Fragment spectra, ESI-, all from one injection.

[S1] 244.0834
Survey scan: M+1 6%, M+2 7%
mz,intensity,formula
42.000,30,CNO-
57.977,12,
61.989,61,
69.039,26,
80.052,28,
96.046,99,C5H6NO-
97.030,92,C5H5O2-
98.061,100,C5H8NO-
134.059,54,
Result: The ion is C10H14NO6-. This scan alone may not settle the call. (p = 0.91). RT = 4.1 min CE 30.

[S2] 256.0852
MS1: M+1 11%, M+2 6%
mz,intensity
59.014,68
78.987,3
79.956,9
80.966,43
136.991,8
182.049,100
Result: Formula candidates: C8H18NO6S-, score 0.84. If right, neutral C8H19NO6S, [M-H]-. If C8H18NO6S-: fragments: 182.049 C5H12NO4S-, 136.991 C3H5O4S-, 80.966 HO3S-, 59.014 C2H3O2-. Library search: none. RT = 3.8 min CE 30.

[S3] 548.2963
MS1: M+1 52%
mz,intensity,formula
78.957,5,
152.996,100,C3H6O5P-
241.070,8,C11H13O6-
461.273,56,
Result: Likely formula C26H48NO9P ([M-H]-, ion C26H47NO9P-). Class: Glycerophospholipids. (p = 0.90). RT = 3.7 min CE 30.

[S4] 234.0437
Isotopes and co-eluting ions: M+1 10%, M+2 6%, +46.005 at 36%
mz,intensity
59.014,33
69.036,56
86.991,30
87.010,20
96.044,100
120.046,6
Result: Likely formula C8H13NO5S ([M-H]-, ion C8H12NO5S-). RT = 3.8 min CE 30.

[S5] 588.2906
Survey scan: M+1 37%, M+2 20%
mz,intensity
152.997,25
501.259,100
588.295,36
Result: Best ion formula, uncertain: C28H47NO10P-. This ion alone may not settle the call. RT = 3.9 min CE 30.

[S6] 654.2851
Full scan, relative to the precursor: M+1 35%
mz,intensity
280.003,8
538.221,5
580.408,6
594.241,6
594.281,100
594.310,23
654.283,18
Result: Formula candidates: C28H49NO14P-, score 0.13. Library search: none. RT = 3.8 min CE 30.

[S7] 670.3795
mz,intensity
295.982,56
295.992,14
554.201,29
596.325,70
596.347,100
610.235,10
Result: Formula candidates: C34H56NO12-, score 0.13. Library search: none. The spectrum may be mixed. RT = 3.8 min CE 30.

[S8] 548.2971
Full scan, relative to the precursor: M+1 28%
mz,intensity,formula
78.961,3,
152.995,40,C3H6O5P-
171.000,3,
307.267,2,
459.807,3,
461.266,100,C23H42O7P- (C3H5NO2 lost)
518.262,3,
548.298,14,C26H47NO9P- precursor
Result: Likely formula C26H48NO9P ([M-H]-, ion C26H47NO9P-). Class: Glycerophospholipids. (p = 0.84). RT = 3.8 min CE 30.

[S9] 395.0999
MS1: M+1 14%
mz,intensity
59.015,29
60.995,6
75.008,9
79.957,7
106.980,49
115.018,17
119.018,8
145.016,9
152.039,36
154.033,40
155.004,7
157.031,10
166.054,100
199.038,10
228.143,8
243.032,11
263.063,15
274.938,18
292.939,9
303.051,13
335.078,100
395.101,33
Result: Mass differences fit C2H4O2 to 335.078. Low-mass fragments fit 75.008 C2H3O3-. Formula: undetermined. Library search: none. RT = 3.8 min CE 30.

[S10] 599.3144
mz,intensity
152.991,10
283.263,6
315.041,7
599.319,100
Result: Best ion formula, uncertain: C27H52O12P-. This scan alone may not settle the call. RT = 3.8 min CE 30.

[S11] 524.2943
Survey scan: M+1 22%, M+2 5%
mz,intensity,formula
78.960,2,
152.996,51,C3H6O5P-
437.265,100,C21H42O7P- (C3H5NO2 lost)
Result: A weak lead: LPS 18:0, C24H48NO9P, [M-H]-. (p = 0.55). RT = 3.8 min CE 30.

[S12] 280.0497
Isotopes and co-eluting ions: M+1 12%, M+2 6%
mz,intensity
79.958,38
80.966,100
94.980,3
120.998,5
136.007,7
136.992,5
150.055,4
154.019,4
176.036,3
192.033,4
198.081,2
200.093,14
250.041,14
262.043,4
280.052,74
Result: Mass differences fit CH2O to 250.041, SO3 to 200.093. Formula candidates: C9H14NO7S-, score 0.40. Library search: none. RT = 3.8 min CE 30.

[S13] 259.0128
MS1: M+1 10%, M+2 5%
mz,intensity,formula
59.013,20,C2H3O2-
61.989,19,
78.919,4,
96.959,100,HO4S-
259.017,4,
Result: The ion is C6H11O9S-. This scan alone may not settle the call. (p = 0.97). RT = 3.9 min CE 30.

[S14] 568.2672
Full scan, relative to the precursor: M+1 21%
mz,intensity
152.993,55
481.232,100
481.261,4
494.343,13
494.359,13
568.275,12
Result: The ion is C28H43NO9P-. This scan alone may not settle the call. RT = 3.8 min CE 30.

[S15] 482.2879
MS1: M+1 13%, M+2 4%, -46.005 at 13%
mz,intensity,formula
61.987,11,
78.958,11,O3P-
136.996,17,
395.256,100,C19H40O6P- (C3H5NO2 lost)
395.278,36,
Result: Best ion formula, uncertain: C22H45NO8P-. Class: Glycerophospholipids. (p = 0.82). RT = 3.9 min CE 30.

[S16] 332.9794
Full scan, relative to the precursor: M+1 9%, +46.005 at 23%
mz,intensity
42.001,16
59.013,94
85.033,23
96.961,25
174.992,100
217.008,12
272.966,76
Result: Low-mass fragments fit 59.013 C2H3O2-. Formula candidates: C7H11O11P2-, score 0.15. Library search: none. RT = 4.2 min CE 30.

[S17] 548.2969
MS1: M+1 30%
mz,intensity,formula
152.996,43,C3H6O5P-
171.009,3,
459.802,4,
461.265,100,C23H42O7P- (C3H5NO2 lost)
548.300,12,C26H47NO9P- precursor
Result: Likely formula C26H48NO9P ([M-H]-, ion C26H47NO9P-). Class: Glycerophospholipids. (p = 0.84). RT = 3.8 min CE 30.

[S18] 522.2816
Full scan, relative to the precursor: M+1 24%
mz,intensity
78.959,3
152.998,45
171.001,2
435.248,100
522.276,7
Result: The ion is C24H45NO9P-. RT = 3.8 min CE 30.

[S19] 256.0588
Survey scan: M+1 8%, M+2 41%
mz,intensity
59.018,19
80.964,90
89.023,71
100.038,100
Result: Best ion formula, uncertain: C8H15ClNO6-. This ion alone may not settle the call. RT = 4.1 min CE 30.

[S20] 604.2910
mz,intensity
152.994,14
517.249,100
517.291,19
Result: Best ion formula, uncertain: C28H47NO11P-. This ion alone may not settle the call. RT = 4.0 min CE 30.

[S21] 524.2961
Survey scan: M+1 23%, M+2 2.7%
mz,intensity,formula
152.995,100,C3H6O5P-
171.006,2,
437.261,73,
524.291,11,
Result: A weak lead: LPS 18:0, C24H48NO9P, [M-H]-. (p = 0.55). RT = 3.8 min CE 30.

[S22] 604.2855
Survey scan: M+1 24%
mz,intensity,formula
152.997,28,C3H6O5P-
517.257,100,C25H42O9P- (C3H5NO2 lost)
604.285,23,C28H47NO11P- precursor
Result: Best ion formula, uncertain: C28H47NO11P-. This ion alone may not settle the call. (p = 0.71). RT = 4.1 min CE 30.

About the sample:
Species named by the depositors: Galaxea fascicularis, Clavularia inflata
MS platform: ABI Sciex 6600 TripleTOF
Sample metadata: treatment: heat stress (33 °C); method: HILIC, negative mode; material: whole coral holobiont; time: 72 h
Data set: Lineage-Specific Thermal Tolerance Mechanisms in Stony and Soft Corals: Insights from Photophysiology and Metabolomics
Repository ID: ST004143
